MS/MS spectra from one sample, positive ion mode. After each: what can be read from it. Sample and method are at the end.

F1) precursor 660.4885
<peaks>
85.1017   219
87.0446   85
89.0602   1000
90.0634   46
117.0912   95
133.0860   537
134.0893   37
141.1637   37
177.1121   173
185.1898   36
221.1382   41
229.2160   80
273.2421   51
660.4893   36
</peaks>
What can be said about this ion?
[M+NH4]+ of C32H66O12; a weak lead is CCCCCCCCCCOCCOCCOCCOCCOCCOCCOCCOCCOCCOCCOCCO or something close to it. Likely class: Organooxygen compounds. RT 5.2 min.
Structure candidates for C32H66O12 [M+NH4]+, most likely first: CCCCCCCCCCOCCOCCOCCOCCOCCOCCOCCOCCOCCOCCOCCO (58%) | none of these (42%)
Peak assignments: 660.4893 = precursor | 273.2421 = C16H33O3+ | 229.2160 = C14H29O2+ | 221.1382 = C10H21O5+ | 177.1121 = C8H17O4+ | 133.0860 = C6H13O3+ | 117.0912 = C6H13O2+ | 89.0602 = C4H9O2+ | 87.0446 = C4H7O2+ | 85.1017 = C6H13+

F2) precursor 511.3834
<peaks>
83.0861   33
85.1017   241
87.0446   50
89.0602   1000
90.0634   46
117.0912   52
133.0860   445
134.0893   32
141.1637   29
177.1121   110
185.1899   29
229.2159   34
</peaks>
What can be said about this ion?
[M+H]+ of C26H54O9; a weak lead is CCCCCCCCCCOCCOCCOCCOCCOCCOCCOCCOCCO or something close to it. RT 5.2 min.
Structure candidates for C26H54O9 [M+H]+, most likely first: CCCCCCCCCCOCCOCCOCCOCCOCCOCCOCCOCCO (60%) | none of these (40%)
Peak assignments: 177.1121 = C8H17O4+ | 133.0860 = C6H13O3+ | 117.0912 = C6H13O2+ | 89.0602 = C4H9O2+ | 87.0446 = C4H7O2+ | 85.1017 = C6H13+

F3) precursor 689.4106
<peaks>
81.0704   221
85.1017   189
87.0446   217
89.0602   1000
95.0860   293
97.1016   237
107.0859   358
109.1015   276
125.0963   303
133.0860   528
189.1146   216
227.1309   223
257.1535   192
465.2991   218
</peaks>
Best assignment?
Ion C35H61O13+, likely [M+H]+ of C35H60O13; structure open. This scan alone may not settle the call. RT 5.2 min.
Peak assignments: 257.1535 = C17H21O2+ | 133.0860 = C6H13O3+ | 125.0963 = C8H13O+ | 109.1015 = C8H13+ | 107.0859 = C8H11+ | 97.1016 = C7H13+ | 95.0860 = C7H11+ | 89.0602 = C4H9O2+ | 87.0446 = C4H7O2+ | 85.1017 = C6H13+ | 81.0704 = C6H9+

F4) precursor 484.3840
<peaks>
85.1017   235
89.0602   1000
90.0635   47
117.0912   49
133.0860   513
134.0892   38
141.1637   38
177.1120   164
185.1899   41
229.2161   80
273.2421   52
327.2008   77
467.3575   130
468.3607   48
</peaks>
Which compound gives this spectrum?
[M+NH4]+ of C24H50O8; a weak lead is CCCCCCCCCCOCCOCCOCCOCCOCCOCCOCCO or something close to it. RT 5.2 min.
Structure candidates for C24H50O8 [M+NH4]+, most likely first: CCCCCCCCCCOCCOCCOCCOCCOCCOCCOCCO (51%) | none of these (49%)
Peak assignments: 467.3575 = C24H51O8+ | 327.2008 = C14H31O8+ | 229.2161 = C14H29O2+ | 185.1899 = C12H25O+ | 177.1120 = C8H17O4+ | 133.0860 = C6H13O3+ | 117.0912 = C6H13O2+ | 89.0602 = C4H9O2+ | 85.1017 = C6H13+

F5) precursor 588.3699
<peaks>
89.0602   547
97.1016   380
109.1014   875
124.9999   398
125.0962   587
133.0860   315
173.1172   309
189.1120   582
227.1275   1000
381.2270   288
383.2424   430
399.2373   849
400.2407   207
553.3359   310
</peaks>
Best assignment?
Small ions: 173.1172 C9H17O3+, 133.0860 C6H13O3+, 125.0962 C8H13O+, 109.1014 C8H13+, 97.1016 C7H13+, 89.0602 C4H9O2+. Often a marker: 133.0860 (polyethylene glycol unit), 89.0602 (polyethylene glycol unit); isomers are possible. RT 5.2 min.

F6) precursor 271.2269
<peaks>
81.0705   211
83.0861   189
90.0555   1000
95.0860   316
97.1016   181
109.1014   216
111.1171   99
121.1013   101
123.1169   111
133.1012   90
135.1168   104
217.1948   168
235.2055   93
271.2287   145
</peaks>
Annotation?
Ion C16H31O3+, likely [M+H]+ of C16H30O3; structure open. RT 5.2 min.
Peak assignments: 271.2287 = precursor | 235.2055 = C16H27O+ | 217.1948 = C16H25+ | 135.1168 = C10H15+ | 133.1012 = C10H13+ | 123.1169 = C9H15+ | 121.1013 = C9H13+ | 111.1171 = C8H15+ | 109.1014 = C8H13+ | 97.1016 = C7H13+ | 95.0860 = C7H11+ | 83.0861 = C6H11+ | 81.0705 = C6H9+

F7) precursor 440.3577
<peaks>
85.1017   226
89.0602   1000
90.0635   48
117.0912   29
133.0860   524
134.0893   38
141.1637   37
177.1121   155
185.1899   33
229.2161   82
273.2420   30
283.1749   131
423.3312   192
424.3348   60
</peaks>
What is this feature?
[M+NH4]+ of C22H46O7; a weak lead is CCCCCCCCCCOCCOCCOCCOCCOCCOCCO or something close to it. RT 5.3 min.
Structure candidates for C22H46O7 [M+NH4]+, most likely first: CCCCCCCCCCOCCOCCOCCOCCOCCOCCO (40%) | CC(C)CCCCCCCOCCOCCOCCOCCOCCOCCO (6%) | none of these (54%)
Peak assignments: 423.3312 = C22H47O7+ | 283.1749 = C12H27O7+ | 229.2161 = C14H29O2+ | 177.1121 = C8H17O4+ | 133.0860 = C6H13O3+ | 89.0602 = C4H9O2+ | 85.1017 = C6H13+

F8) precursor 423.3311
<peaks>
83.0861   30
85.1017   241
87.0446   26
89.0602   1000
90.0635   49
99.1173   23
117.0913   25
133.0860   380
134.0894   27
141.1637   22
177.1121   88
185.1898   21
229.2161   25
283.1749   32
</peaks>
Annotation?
[M+H]+ of C22H46O7; a weak lead is CCCCCCCCCCOCCOCCOCCOCCOCCOCCO or something close to it. RT 5.3 min.
Structure candidates for C22H46O7 [M+H]+, most likely first: CCCCCCCCCCOCCOCCOCCOCCOCCOCCO (63%) | CCCCCC(CCC)COCCOCCOCCOCCOCCOCCO (5%) | none of these (32%)
Peak assignments: 177.1121 = C8H17O4+ | 133.0860 = C6H13O3+ | 89.0602 = C4H9O2+ | 85.1017 = C6H13+

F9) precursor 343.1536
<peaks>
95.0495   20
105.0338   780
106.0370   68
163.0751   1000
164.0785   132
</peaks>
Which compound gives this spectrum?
[M+H]+ of C20H22O5; best candidate, uncertain: Di(propylene glycol) dibenzoate, CC(COCC(C)OC(=O)c1ccccc1)OC(=O)c1ccccc1. Likely class: Benzene and substituted derivatives. RT 5.3 min.
Structure candidates for C20H22O5 [M+H]+, most likely first: Di(propylene glycol) dibenzoate, CC(COCC(C)OC(=O)c1ccccc1)OC(=O)c1ccccc1 (61%) | 2-(2-benzoyloxypropoxy)propyl benzoate, CC(COC(=O)c1ccccc1)OCC(C)OC(=O)c1ccccc1 (11%) | 3-(3-benzoyloxypropoxy)propyl benzoate, O=C(OCCCOCCCOC(=O)c1ccccc1)c1ccccc1 (10%) | 2-(1-benzoyloxypropan-2-yloxy)propyl benzoate, CC(COC(=O)c1ccccc1)OC(C)COC(=O)c1ccccc1 (9%) | none of these (9%)
Peak assignments: 163.0751 = C10H11O2+ | 105.0338 = C7H5O+

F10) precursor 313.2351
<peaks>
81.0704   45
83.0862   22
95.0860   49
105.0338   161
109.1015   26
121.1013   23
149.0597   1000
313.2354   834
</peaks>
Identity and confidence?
The ion is C16H34NaO4+. Another ion of the same compound would help confirm this. RT 5.3 min.

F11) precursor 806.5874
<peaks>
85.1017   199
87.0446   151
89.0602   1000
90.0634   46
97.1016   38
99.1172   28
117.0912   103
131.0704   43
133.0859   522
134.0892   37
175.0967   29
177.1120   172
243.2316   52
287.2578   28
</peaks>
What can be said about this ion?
Ion C39H84NO15+, likely [M+NH4]+ of C39H80O15; structure open. Likely class: Organooxygen compounds. RT 5.3 min.
Structure candidates for C39H80O15 [M+NH4]+, most likely first: CCCCCCCCCCCOCCOCCOCCOCCOCCOCCOCCOCCOCCOCCOCCOCCOCCOCCO (30%) | none of these (70%)
Peak assignments: 243.2316 = C15H31O2+ | 177.1120 = C8H17O4+ | 133.0859 = C6H13O3+ | 131.0704 = C6H11O3+ | 117.0912 = C6H13O2+ | 89.0602 = C4H9O2+ | 87.0446 = C4H7O2+ | 85.1017 = C6H13+

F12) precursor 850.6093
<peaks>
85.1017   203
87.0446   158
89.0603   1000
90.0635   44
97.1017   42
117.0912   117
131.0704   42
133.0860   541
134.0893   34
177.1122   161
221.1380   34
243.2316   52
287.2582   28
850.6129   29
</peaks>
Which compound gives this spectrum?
[M+NH4]+ of C41H84O16; a weak lead is CCCCCCCCCCCOCCOCCOCCOCCOCCOCCOCCOCCOCCOCCOCCOCCOCCOCCOCCO or something close to it. Likely class: Organooxygen compounds. RT 5.3 min.
Structure candidates for C41H84O16 [M+NH4]+, most likely first: CCCCCCCCCCCOCCOCCOCCOCCOCCOCCOCCOCCOCCOCCOCCOCCOCCOCCOCCO (40%) | none of these (60%)
Peak assignments: 850.6129 = precursor | 243.2316 = C15H31O2+ | 177.1122 = C8H17O4+ | 133.0860 = C6H13O3+ | 131.0704 = C6H11O3+ | 117.0912 = C6H13O2+ | 97.1017 = C7H13+ | 89.0603 = C4H9O2+ | 87.0446 = C4H7O2+ | 85.1017 = C6H13+

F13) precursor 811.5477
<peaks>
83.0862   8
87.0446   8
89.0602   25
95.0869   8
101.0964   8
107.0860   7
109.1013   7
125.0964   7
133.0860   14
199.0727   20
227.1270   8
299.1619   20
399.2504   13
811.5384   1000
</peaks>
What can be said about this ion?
Small ions: 133.0860 C6H13O3+, 125.0964 C8H13O+, 109.1013 C8H13+, 107.0860 C8H11+, 101.0964 C6H13O+, 89.0602 C4H9O2+, 87.0446 C4H7O2+, 83.0862 C6H11+. Often a marker: 133.0860 (polyethylene glycol unit), 89.0602 (polyethylene glycol unit); isomers are possible. RT 5.3 min.

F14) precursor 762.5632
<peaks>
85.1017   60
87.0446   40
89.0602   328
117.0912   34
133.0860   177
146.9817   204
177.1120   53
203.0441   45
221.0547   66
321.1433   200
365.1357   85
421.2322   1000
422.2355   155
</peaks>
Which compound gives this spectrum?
Small ions: 133.0860 C6H13O3+, 89.0602 C4H9O2+, 85.1017 C6H13+. Often a marker: 133.0860 (polyethylene glycol unit), 89.0602 (polyethylene glycol unit); isomers are possible. RT 5.3 min.

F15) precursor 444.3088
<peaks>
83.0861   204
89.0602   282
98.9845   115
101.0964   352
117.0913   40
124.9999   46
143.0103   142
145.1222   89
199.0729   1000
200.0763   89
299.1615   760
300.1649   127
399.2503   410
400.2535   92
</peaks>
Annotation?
Ion C20H47NO7P+, likely [M+NH4]+ of C20H43O7P; structure open. RT 5.3 min.
Structure candidates for C20H43O7P [M+NH4]+, most likely first: CCCCCCOCCOP(=O)(OCCOCCCC)OCCOCCCC (in silico) (10%) | none of these (90%)
Peak assignments: 399.2503 = C18H40O7P+ | 299.1615 = C12H28O6P+ | 199.0729 = C6H16O5P+ | 145.1222 = C8H17O2+ | 143.0103 = C2H8O5P+ | 124.9999 = C2H6O4P+ | 101.0964 = C6H13O+ | 98.9845 = H4O4P+ | 89.0602 = C4H9O2+ | 83.0861 = C6H11+

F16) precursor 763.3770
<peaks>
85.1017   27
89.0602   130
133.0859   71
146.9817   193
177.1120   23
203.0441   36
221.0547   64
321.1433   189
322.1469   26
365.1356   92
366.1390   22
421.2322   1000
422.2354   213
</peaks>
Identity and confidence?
Small ions: 133.0859 C6H13O3+, 89.0602 C4H9O2+. RT 5.3 min.

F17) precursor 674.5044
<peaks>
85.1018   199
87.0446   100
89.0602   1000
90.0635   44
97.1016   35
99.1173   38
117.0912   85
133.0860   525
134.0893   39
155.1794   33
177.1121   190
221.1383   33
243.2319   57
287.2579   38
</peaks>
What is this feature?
[M+NH4]+ of C33H68O12; a weak lead is CCCCCCCCCCCOCCOCCOCCOCCOCCOCCOCCOCCOCCOCCOCCO or something close to it. Likely class: Organooxygen compounds. RT 5.4 min.
Structure candidates for C33H68O12 [M+NH4]+, most likely first: CCCCCCCCCCCOCCOCCOCCOCCOCCOCCOCCOCCOCCOCCOCCO (62%) | none of these (38%)
Peak assignments: 243.2319 = C15H31O2+ | 177.1121 = C8H17O4+ | 133.0860 = C6H13O3+ | 117.0912 = C6H13O2+ | 89.0602 = C4H9O2+ | 87.0446 = C4H7O2+ | 85.1018 = C6H13+

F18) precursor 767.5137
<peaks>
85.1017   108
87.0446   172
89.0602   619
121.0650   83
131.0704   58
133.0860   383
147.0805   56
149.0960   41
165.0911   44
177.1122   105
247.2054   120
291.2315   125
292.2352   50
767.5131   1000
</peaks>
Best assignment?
Small ions: 149.0960 C10H13O+, 133.0860 C6H13O3+, 131.0704 C6H11O3+, 121.0650 C8H9O+, 89.0602 C4H9O2+, 87.0446 C4H7O2+, 85.1017 C6H13+. Often a marker: 133.0860 (polyethylene glycol unit), 89.0602 (polyethylene glycol unit); isomers are possible. RT 5.4 min.

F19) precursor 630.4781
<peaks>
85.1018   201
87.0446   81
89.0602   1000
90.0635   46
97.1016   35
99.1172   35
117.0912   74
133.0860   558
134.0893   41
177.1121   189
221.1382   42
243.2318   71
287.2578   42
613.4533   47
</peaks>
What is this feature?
[M+NH4]+ of C31H64O11; a weak lead is CCCCCCCCCCCOCCOCCOCCOCCOCCOCCOCCOCCOCCOCCO or something close to it. Likely class: Organooxygen compounds. RT 5.4 min.
Structure candidates for C31H64O11 [M+NH4]+, most likely first: CCCCCCCCCCCOCCOCCOCCOCCOCCOCCOCCOCCOCCOCCO (58%) | none of these (42%)
Peak assignments: 613.4533 = C31H65O11+ | 287.2578 = C17H35O3+ | 243.2318 = C15H31O2+ | 221.1382 = C10H21O5+ | 177.1121 = C8H17O4+ | 133.0860 = C6H13O3+ | 117.0912 = C6H13O2+ | 89.0602 = C4H9O2+ | 87.0446 = C4H7O2+ | 85.1018 = C6H13+

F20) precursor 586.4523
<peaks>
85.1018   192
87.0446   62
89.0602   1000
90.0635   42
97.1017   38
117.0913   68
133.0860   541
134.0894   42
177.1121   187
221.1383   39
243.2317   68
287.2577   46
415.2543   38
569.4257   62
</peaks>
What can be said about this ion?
[M+NH4]+ of C29H60O10; a weak lead is CCCCCCCCCCCOCCOCCOCCOCCOCCOCCOCCOCCOCCO or something close to it. Likely class: Organooxygen compounds. RT 5.4 min.
Structure candidates for C29H60O10 [M+NH4]+, most likely first: CCCCCCCCCCCOCCOCCOCCOCCOCCOCCOCCOCCOCCO (60%) | none of these (40%)
Peak assignments: 569.4257 = C29H61O10+ | 287.2577 = C17H35O3+ | 243.2317 = C15H31O2+ | 177.1121 = C8H17O4+ | 133.0860 = C6H13O3+ | 117.0913 = C6H13O2+ | 89.0602 = C4H9O2+ | 87.0446 = C4H7O2+ | 85.1018 = C6H13+

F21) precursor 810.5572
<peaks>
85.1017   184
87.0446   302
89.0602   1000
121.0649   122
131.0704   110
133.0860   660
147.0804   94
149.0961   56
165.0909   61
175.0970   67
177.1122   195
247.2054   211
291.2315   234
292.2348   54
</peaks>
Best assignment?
[M+NH4]+ of C41H76O14; a weak lead is CCCCCCCCCc1ccc(OCCOCCOCCOCCOCCOCCOCCOCCOCCOCCOCCOCCOCCO)cc1 or something close to it. RT 5.4 min.
Structure candidates for C41H76O14 [M+NH4]+, most likely first: CCCCCCCCCc1ccc(OCCOCCOCCOCCOCCOCCOCCOCCOCCOCCOCCOCCOCCO)cc1 (23%) | CCCCCCC(C)(C)c1ccc(OCCOCCOCCOCCOCCOCCOCCOCCOCCOCCOCCOCCOCCO)cc1 (5%) | CCC(C)CCC(CC)c1ccc(OCCOCCOCCOCCOCCOCCOCCOCCOCCOCCOCCOCCOCCO)cc1 (5%) | CCCCCC(C)(CC)c1ccc(OCCOCCOCCOCCOCCOCCOCCOCCOCCOCCOCCOCCOCCO)cc1 (3%) | none of these (64%)
Peak assignments: 291.2315 = C19H31O2+ | 247.2054 = C17H27O+ | 177.1122 = C8H17O4+ | 175.0970 = C8H15O4+ | 165.0909 = C10H13O2+ | 149.0961 = C10H13O+ | 147.0804 = C10H11O+ | 133.0860 = C6H13O3+ | 131.0704 = C6H11O3+ | 121.0649 = C8H9O+ | 89.0602 = C4H9O2+ | 87.0446 = C4H7O2+ | 85.1017 = C6H13+

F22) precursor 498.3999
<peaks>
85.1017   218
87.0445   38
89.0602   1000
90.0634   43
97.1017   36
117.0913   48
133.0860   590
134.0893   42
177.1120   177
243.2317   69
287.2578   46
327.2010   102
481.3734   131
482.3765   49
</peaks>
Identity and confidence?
[M+NH4]+ of C25H52O8; a weak lead is CCCCCCCCCCCOCCOCCOCCOCCOCCOCCOCCO or something close to it. Likely class: Organooxygen compounds. RT 5.4 min.
Structure candidates for C25H52O8 [M+NH4]+, most likely first: CCCCCCCCCCCOCCOCCOCCOCCOCCOCCOCCO (56%) | none of these (44%)
Peak assignments: 481.3734 = C25H53O8+ | 327.2010 = C14H31O8+ | 243.2317 = C15H31O2+ | 177.1120 = C8H17O4+ | 133.0860 = C6H13O3+ | 117.0913 = C6H13O2+ | 89.0602 = C4H9O2+ | 85.1017 = C6H13+

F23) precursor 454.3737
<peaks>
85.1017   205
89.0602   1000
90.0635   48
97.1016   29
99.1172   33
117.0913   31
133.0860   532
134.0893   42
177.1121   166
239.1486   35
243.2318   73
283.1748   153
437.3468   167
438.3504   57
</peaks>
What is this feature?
[M+NH4]+ of C23H48O7; a weak lead is CCCCCCCCCCCOCCOCCOCCOCCOCCOCCO or something close to it. Likely class: Organooxygen compounds. RT 5.4 min.
Structure candidates for C23H48O7 [M+NH4]+, most likely first: CCCCCCCCCCCOCCOCCOCCOCCOCCOCCO (66%) | none of these (34%)
Peak assignments: 437.3468 = C23H49O7+ | 283.1748 = C12H27O7+ | 243.2318 = C15H31O2+ | 177.1121 = C8H17O4+ | 133.0860 = C6H13O3+ | 89.0602 = C4H9O2+ | 85.1017 = C6H13+

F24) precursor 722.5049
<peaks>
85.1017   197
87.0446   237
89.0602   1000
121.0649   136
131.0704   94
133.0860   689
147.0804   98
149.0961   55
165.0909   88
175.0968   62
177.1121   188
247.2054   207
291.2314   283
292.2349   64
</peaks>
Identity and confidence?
[M+NH4]+ of C37H68O12; a weak lead is CCCCCCCCCc1ccc(OCCOCCOCCOCCOCCOCCOCCOCCOCCOCCOCCO)cc1 or something close to it. RT 5.4 min.
Structure candidates for C37H68O12 [M+NH4]+, most likely first: CCCCCCCCCc1ccc(OCCOCCOCCOCCOCCOCCOCCOCCOCCOCCOCCO)cc1 (34%) | CCCCCCC(C)(C)c1ccc(OCCOCCOCCOCCOCCOCCOCCOCCOCCOCCOCCO)cc1 (9%) | CCC(C)CCC(CC)c1ccc(OCCOCCOCCOCCOCCOCCOCCOCCOCCOCCOCCO)cc1 (4%) | none of these (53%)
Peak assignments: 291.2314 = C19H31O2+ | 247.2054 = C17H27O+ | 177.1121 = C8H17O4+ | 175.0968 = C8H15O4+ | 165.0909 = C10H13O2+ | 149.0961 = C10H13O+ | 147.0804 = C10H11O+ | 133.0860 = C6H13O3+ | 131.0704 = C6H11O3+ | 121.0649 = C8H9O+ | 89.0602 = C4H9O2+ | 87.0446 = C4H7O2+ | 85.1017 = C6H13+

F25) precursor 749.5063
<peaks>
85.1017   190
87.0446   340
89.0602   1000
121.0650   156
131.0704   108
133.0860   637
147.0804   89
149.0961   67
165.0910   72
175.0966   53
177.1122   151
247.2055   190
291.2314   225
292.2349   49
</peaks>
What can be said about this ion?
[M+H]+ of C39H72O13; a weak lead is CCCCCCCCCc1ccc(OCCOCCOCCOCCOCCOCCOCCOCCOCCOCCOCCOCCO)cc1 or something close to it. RT 5.4 min.
Structure candidates for C39H72O13 [M+H]+, most likely first: CCCCCCCCCc1ccc(OCCOCCOCCOCCOCCOCCOCCOCCOCCOCCOCCOCCO)cc1 (38%) | none of these (62%)
Peak assignments: 291.2314 = C19H31O2+ | 247.2055 = C17H27O+ | 177.1122 = C8H17O4+ | 175.0966 = C8H15O4+ | 165.0910 = C10H13O2+ | 149.0961 = C10H13O+ | 147.0804 = C10H11O+ | 133.0860 = C6H13O3+ | 131.0704 = C6H11O3+ | 121.0650 = C8H9O+ | 89.0602 = C4H9O2+ | 87.0446 = C4H7O2+ | 85.1017 = C6H13+

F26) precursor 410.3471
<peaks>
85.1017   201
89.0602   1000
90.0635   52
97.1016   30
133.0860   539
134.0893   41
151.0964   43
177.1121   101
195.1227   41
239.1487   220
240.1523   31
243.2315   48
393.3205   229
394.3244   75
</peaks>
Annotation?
[M+NH4]+ of C21H44O6; a weak lead is 2-[2-[2-[2-(2-undecoxyethoxy)ethoxy]ethoxy]ethoxy]ethanol, CCCCCCCCCCCOCCOCCOCCOCCOCCO or something close to it. Likely class: Organooxygen compounds. RT 5.4 min.
Structure candidates for C21H44O6 [M+NH4]+, most likely first: 2-[2-[2-[2-(2-undecoxyethoxy)ethoxy]ethoxy]ethoxy]ethanol, CCCCCCCCCCCOCCOCCOCCOCCOCCO (66%) | CC(C)CCCCCCCCOCCOCCOCCOCCOCCO (5%) | none of these (29%)
Peak assignments: 393.3205 = C21H45O6+ | 239.1487 = C10H23O6+ | 195.1227 = C8H19O5+ | 151.0964 = C6H15O4+ | 85.1017 = C6H13+

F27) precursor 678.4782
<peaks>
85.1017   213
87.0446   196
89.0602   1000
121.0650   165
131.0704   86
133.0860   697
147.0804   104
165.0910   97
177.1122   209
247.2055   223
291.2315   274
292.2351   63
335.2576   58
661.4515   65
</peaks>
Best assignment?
[M+NH4]+ of C35H64O11; a weak lead is CCCCCCCCCc1ccc(OCCOCCOCCOCCOCCOCCOCCOCCOCCOCCO)cc1 or something close to it. Likely class: Phenol ethers. RT 5.4 min.
Structure candidates for C35H64O11 [M+NH4]+, most likely first: CCCCCCCCCc1ccc(OCCOCCOCCOCCOCCOCCOCCOCCOCCOCCO)cc1 (18%) | CCCCCCC(C)(C)c1ccc(OCCOCCOCCOCCOCCOCCOCCOCCOCCOCCO)cc1 (14%) | CC(C)CC(C)CC(C)c1ccc(OCCOCCOCCOCCOCCOCCOCCOCCOCCOCCO)cc1 (6%) | none of these (62%)
Peak assignments: 661.4515 = C35H65O11+ | 335.2576 = C21H35O3+ | 291.2315 = C19H31O2+ | 247.2055 = C17H27O+ | 177.1122 = C8H17O4+ | 165.0910 = C10H13O2+ | 147.0804 = C10H11O+ | 133.0860 = C6H13O3+ | 131.0704 = C6H11O3+ | 121.0650 = C8H9O+ | 89.0602 = C4H9O2+ | 87.0446 = C4H7O2+ | 85.1017 = C6H13+

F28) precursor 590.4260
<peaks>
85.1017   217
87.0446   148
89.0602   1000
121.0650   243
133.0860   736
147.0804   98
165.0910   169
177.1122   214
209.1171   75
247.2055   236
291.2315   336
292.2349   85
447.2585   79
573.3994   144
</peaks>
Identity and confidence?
[M+NH4]+ of C31H56O9; a weak lead is CCCCCCCCCc1ccc(OCCOCCOCCOCCOCCOCCOCCOCCO)cc1 or something close to it. Likely class: Phenol ethers. RT 5.4 min.
Structure candidates for C31H56O9 [M+NH4]+, most likely first: CCCCCCCCCc1ccc(OCCOCCOCCOCCOCCOCCOCCOCCO)cc1 (30%) | CCCCCCC(C)(C)c1ccc(OCCOCCOCCOCCOCCOCCOCCOCCO)cc1 (20%) | none of these (50%)
Peak assignments: 573.3994 = C31H57O9+ | 447.2585 = C22H39O9+ | 291.2315 = C19H31O2+ | 247.2055 = C17H27O+ | 209.1171 = C12H17O3+ | 165.0910 = C10H13O2+ | 147.0804 = C10H11O+ | 121.0650 = C8H9O+ | 87.0446 = C4H7O2+ | 85.1017 = C6H13+

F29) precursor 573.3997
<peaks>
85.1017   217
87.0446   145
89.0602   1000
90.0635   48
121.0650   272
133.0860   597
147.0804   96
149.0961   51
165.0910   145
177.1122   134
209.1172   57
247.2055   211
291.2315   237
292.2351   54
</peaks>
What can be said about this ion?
[M+H]+ of C31H56O9; a weak lead is CCCCCCCCCc1ccc(OCCOCCOCCOCCOCCOCCOCCOCCO)cc1 or something close to it. Likely class: Phenol ethers. RT 5.4 min.
Structure candidates for C31H56O9 [M+H]+, most likely first: CCCCCCCCCc1ccc(OCCOCCOCCOCCOCCOCCOCCOCCO)cc1 (25%) | CCCCCCC(C)(C)c1ccc(OCCOCCOCCOCCOCCOCCOCCOCCO)cc1 (6%) | CCC(C)CCC(CC)c1ccc(OCCOCCOCCOCCOCCOCCOCCOCCO)cc1 (3%) | none of these (66%)
Peak assignments: 291.2315 = C19H31O2+ | 247.2055 = C17H27O+ | 209.1172 = C12H17O3+ | 165.0910 = C10H13O2+ | 149.0961 = C10H13O+ | 147.0804 = C10H11O+ | 121.0650 = C8H9O+ | 87.0446 = C4H7O2+ | 85.1017 = C6H13+

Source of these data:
Listed for the study as a whole: Homo sapiens, environmental samples
Acquired on: Orbitrap (Q-Exactive)
Preparation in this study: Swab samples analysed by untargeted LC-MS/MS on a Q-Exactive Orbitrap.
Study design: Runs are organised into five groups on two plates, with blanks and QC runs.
Material: swab
Repository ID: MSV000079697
